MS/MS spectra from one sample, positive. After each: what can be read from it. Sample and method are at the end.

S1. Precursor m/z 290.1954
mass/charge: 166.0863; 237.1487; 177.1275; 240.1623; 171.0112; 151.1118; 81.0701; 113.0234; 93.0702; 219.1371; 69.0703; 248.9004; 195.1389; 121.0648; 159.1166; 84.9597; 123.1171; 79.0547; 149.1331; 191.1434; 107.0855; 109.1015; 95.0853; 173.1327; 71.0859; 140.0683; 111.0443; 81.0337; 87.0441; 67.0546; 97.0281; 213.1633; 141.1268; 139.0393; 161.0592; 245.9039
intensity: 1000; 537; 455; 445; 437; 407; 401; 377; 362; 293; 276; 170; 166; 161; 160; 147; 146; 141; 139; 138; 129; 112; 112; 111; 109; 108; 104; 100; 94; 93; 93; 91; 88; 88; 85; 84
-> Ranked ion formulas (unconfirmed): C14H28NO5+ (score 0.36, explains 64%). Low-mass fragments fit 173.1327 C13H17+, 159.1166 C12H15+, 123.1171 C9H15+, 109.1015 C8H13+, 107.0855 C8H11+, 95.0853 C7H11+, 93.0702 C7H9+, 87.0441 C4H7O2+, 81.0701 C6H9+, 81.0337 C5H5O+, 79.0547 C6H7+, 71.0859 C5H11+, 69.0703 C5H9+, 67.0546 C5H7+. tR 3.5 min.

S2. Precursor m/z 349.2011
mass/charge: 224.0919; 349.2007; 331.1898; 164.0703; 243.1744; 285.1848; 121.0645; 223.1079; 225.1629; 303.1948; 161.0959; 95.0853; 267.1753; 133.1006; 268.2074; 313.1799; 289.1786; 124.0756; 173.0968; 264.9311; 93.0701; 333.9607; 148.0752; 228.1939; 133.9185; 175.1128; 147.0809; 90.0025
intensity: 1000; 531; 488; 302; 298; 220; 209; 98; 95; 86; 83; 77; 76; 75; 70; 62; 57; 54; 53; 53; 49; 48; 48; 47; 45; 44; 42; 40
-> The ion is C20H29O5+. This scan alone may not settle the call. tR 3.5 min.

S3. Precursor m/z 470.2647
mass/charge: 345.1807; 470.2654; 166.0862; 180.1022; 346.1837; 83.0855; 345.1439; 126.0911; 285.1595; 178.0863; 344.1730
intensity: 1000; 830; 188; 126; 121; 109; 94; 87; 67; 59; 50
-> Tentative composition C26H36N3O5+. May be an in-source fragment. (p = 0.84). tR 3.7 min.
Annotated peaks: 83.0855 C6H11+; 126.0911 C7H12NO+; 166.0862 C9H12NO2+; 178.0863 C10H12NO2+; 180.1022 C10H14NO2+; 285.1595 C17H21N2O2+; 345.1439 C18H21N2O5+; 345.1807 C19H25N2O4+; 470.2654 C26H36N3O5+ (precursor)

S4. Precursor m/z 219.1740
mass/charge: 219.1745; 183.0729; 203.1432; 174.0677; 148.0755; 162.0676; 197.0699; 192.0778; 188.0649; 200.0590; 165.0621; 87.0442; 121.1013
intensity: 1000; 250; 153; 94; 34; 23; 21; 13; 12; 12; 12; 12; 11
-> Tentative composition C15H23O+. May be an in-source fragment. tR 3.6 min.

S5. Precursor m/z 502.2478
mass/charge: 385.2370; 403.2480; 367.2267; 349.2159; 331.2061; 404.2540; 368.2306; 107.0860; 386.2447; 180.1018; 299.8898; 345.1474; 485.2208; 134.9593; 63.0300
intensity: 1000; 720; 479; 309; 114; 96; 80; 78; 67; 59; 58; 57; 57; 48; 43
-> Low-mass fragments fit 107.0860 C8H11+. tR 3.7 min.

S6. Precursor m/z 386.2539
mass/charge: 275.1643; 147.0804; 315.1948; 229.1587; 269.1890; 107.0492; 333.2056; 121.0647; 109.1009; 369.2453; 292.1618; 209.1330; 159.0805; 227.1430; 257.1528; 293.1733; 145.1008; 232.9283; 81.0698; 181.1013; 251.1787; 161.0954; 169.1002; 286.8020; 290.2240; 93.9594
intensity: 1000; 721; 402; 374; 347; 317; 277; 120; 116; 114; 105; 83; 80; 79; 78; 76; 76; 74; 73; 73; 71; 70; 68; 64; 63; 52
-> Tentative composition C20H36NO6+. Another ion of the same compound would help confirm this. (p = 0.76). tR 3.5 min.
Annotated peaks: 81.0698 C6H9+; 107.0492 C7H7O+; 109.1009 C8H13+; 121.0647 C8H9O+; 145.1008 C11H13+; 147.0804 C10H11O+; 159.0805 C11H11O+; 161.0954 C11H13O+; 169.1002 C13H13+; 181.1013 C14H13+; 209.1330 C16H17+; 251.1787 C19H23+; 257.1528 C17H21O2+; 269.1890 C19H25O+; 275.1643 C17H23O3+; 315.1948 C20H27O3+ loss of H9NO3; 333.2056 C20H29O4+ loss of 2 H2O + NH3

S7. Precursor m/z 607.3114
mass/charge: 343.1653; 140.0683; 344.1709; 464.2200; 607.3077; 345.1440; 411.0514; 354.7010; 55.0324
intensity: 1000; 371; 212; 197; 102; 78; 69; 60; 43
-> C33H43N4O7+; most likely C33H42N4O7 as [M+H]+. No structure assigned. Likely class: Tetrapyrroles and derivatives. (p = 0.79). tR 3.5 min.
Annotated peaks: 140.0683 C5H8N4O+•; 343.1653 C19H23N2O4+; 345.1440 C18H21N2O5+; 464.2200 C28H32O6+•; 607.3077 C33H43N4O7+ (precursor)

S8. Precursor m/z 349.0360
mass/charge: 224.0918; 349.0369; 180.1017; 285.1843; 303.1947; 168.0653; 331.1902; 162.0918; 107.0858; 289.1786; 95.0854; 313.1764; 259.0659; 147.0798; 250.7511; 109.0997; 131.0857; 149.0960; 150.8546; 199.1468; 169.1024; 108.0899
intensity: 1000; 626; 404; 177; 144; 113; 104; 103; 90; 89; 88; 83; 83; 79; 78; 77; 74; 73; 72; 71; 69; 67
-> Tentatively Sulfadimethoxine, COc1cc(NS(=O)(=O)c2ccc(N)cc2)nc(OC)n1 (C12H14N4O4S, [M+K]+). Another ion of the same compound would help confirm this. (p = 0.68). tR 3.6 min.
Annotated peaks: 95.0854 C7H11+; 107.0858 C8H11+; 131.0857 C10H11+; 147.0798 C10H11O+; 149.0960 C10H13O+; 162.0918 C10H12NO+; 168.0653 C8H10NO3+; 180.1017 C10H14NO2+; 224.0918 C11H14NO4+; 349.0369 C12H14KN4O4S+ (precursor)

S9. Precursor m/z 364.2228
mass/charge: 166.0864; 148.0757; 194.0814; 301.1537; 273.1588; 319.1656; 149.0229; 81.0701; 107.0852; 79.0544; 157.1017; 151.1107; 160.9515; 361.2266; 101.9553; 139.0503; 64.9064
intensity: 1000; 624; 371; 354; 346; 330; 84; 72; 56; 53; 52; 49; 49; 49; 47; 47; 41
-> Ranked ion formulas (unconfirmed): C19H30N3O4+ (score 0.83, explains 85%). The first would be C19H29N3O4 as [M+H]+. Assuming C19H30N3O4+: peaks explained: 319.1656 C17H23N2O4+, 301.1537 C17H21N2O3+, 273.1588 C16H21N2O2+, 194.0814 C10H12NO3+, 166.0864 C9H12NO2+, 157.1017 C12H13+, 149.0229 C8H5O3+, 148.0757 C9H10NO+, 139.0503 C6H7N2O2+, 107.0852 C8H11+, 81.0701 C6H9+, 79.0544 C6H7+. Mass differences fit C2H7N to 319.1656, C3H9NO2 to 273.1588. tR 3.5 min.

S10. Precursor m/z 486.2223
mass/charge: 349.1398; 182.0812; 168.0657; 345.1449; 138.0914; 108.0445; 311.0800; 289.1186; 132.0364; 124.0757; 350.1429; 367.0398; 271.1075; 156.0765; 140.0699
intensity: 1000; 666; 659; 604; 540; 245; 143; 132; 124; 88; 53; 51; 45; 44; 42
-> Low-mass fragments fit 168.0657 C8H10NO3+, 138.0914 C8H12NO+, 124.0757 C7H10NO+, 108.0445 C6H6NO+. tR 3.6 min.

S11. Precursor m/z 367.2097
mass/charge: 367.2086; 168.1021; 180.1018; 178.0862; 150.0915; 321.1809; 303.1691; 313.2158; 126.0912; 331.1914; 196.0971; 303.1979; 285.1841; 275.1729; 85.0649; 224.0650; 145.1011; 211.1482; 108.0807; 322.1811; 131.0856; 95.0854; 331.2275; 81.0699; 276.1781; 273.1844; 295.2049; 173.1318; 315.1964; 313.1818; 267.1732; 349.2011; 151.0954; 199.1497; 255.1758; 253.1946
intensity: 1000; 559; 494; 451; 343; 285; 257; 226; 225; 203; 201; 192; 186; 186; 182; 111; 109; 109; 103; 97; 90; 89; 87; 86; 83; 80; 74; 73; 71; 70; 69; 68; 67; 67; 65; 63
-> Low-mass fragments fit 173.1318 C13H17+, 168.1021 C9H14NO2+, 150.0915 C9H12NO+, 145.1011 C11H13+, 131.0856 C10H11+, 126.0912 C7H12NO+, 108.0807 C7H10N+, 95.0854 C7H11+, 85.0649 C5H9O+, 81.0699 C6H9+. tR 3.7 min.

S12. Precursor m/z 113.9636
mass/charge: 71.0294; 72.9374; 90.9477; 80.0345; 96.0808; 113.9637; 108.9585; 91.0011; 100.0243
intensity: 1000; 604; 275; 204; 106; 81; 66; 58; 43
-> Probably not a sample metabolite as such: iron adduct ion, FeC2H4NO+. This scan alone may not settle the call. (p = 0.95). tR 3.6 min.

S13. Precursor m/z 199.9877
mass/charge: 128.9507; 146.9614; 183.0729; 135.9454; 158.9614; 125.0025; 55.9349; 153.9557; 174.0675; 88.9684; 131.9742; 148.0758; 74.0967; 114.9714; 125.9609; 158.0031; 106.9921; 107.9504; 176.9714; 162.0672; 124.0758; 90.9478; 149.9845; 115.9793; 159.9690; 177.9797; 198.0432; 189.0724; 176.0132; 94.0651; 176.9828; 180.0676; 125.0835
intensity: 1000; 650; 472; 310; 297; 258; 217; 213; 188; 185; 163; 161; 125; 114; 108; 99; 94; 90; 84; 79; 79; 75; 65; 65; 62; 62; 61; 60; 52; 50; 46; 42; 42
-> Reads as inorganic or metal-containing ion. (p = 0.80). tR 3.5 min.

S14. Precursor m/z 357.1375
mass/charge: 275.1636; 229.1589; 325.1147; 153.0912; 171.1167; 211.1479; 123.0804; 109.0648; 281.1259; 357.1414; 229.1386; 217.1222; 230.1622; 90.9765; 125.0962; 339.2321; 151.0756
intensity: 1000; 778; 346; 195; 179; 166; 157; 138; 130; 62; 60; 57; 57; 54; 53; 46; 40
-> Tentative composition C17H25O6S+. Another ion of the same compound would help confirm this. (p = 0.50). tR 3.6 min.
Annotated peaks: 109.0648 C7H9O+; 123.0804 C8H11O+; 125.0962 C8H13O+; 151.0756 C9H11O2+; 153.0912 C9H13O2+; 171.1167 C13H15+; 211.1479 C16H19+; 217.1222 C14H17O2+; 229.1589 C16H21O+; 275.1636 C17H23O3+ loss of H2O3S

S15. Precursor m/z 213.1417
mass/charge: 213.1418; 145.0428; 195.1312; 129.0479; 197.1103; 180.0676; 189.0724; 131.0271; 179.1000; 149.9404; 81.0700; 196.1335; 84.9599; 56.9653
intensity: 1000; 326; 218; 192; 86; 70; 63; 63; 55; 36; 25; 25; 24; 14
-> Mass differences fit H2O to 195.1312. Low-mass fragments fit 81.0700 C6H9+. tR 3.6 min.

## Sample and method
Source: Mus musculus
Acquired on: Q Exactive
Preparation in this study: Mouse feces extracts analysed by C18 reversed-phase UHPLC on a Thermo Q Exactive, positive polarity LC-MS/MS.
Material: feces
Medium: high-fat diet
Genotype: Fpr1 knockout
Project: SEED - Fpr1
Tags: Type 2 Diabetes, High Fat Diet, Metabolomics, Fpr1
